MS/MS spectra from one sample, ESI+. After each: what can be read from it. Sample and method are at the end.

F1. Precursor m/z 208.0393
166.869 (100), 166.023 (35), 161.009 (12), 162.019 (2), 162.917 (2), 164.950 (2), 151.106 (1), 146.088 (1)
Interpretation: Reads as inorganic or metal-containing ion. A better scan would help confirm this. RT 34.9 min.

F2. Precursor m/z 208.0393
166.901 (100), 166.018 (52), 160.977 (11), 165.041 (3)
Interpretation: Reads as inorganic or metal-containing ion. A better scan would help confirm this. RT 34.7 min.

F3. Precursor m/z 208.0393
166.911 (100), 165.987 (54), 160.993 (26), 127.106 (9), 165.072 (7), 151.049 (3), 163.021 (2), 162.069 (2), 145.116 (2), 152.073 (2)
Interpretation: Reads as inorganic or metal-containing ion. A better scan would help confirm this. RT 35.0 min.

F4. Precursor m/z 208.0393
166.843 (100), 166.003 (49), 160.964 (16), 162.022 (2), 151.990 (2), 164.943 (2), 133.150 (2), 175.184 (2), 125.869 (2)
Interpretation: Reads as inorganic or metal-containing ion. A better scan would help confirm this. RT 34.9 min.

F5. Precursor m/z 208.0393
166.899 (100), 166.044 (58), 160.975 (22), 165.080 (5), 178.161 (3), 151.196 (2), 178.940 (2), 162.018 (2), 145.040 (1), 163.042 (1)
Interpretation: Reads as inorganic or metal-containing ion. A better scan would help confirm this. RT 35.0 min.

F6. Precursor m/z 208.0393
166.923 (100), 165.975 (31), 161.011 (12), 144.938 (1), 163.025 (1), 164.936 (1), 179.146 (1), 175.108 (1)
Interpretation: Reads as inorganic or metal-containing ion. A better scan would help confirm this. RT 34.8 min.

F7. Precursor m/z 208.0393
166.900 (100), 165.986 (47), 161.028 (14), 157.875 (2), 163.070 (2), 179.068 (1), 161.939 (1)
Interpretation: Reads as inorganic or metal-containing ion. RT 34.9 min.

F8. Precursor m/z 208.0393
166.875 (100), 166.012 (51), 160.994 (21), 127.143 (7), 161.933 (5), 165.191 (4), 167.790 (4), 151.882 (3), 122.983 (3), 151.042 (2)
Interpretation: Reads as inorganic or metal-containing ion. A better scan would help confirm this. RT 35.0 min.

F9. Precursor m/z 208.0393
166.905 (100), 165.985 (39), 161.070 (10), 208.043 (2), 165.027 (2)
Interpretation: Reads as inorganic or metal-containing ion. A better scan would help confirm this. RT 34.7 min.

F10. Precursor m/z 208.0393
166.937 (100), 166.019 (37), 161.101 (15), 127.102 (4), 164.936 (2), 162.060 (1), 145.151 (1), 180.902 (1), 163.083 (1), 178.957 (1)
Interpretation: Reads as inorganic or metal-containing ion. A better scan would help confirm this. RT 34.9 min.

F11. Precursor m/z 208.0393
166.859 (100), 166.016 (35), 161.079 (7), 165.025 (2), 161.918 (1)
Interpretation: Reads as inorganic or metal-containing ion. A better scan would help confirm this. RT 34.9 min.

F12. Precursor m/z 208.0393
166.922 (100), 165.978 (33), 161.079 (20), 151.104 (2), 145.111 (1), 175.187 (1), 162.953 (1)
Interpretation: Reads as inorganic or metal-containing ion. RT 35.0 min.

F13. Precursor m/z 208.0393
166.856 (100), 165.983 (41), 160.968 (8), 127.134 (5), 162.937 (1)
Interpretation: Reads as inorganic or metal-containing ion. RT 34.7 min.

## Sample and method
Source: Thalassiosira pseudonana
MS platform: Thermo Scientific LTQ FT Ultra
Sample metadata: extract: 90:10 water:acetonitrile; method: reverse phase LC, LTQ FT Ultra, ESI positive
Project: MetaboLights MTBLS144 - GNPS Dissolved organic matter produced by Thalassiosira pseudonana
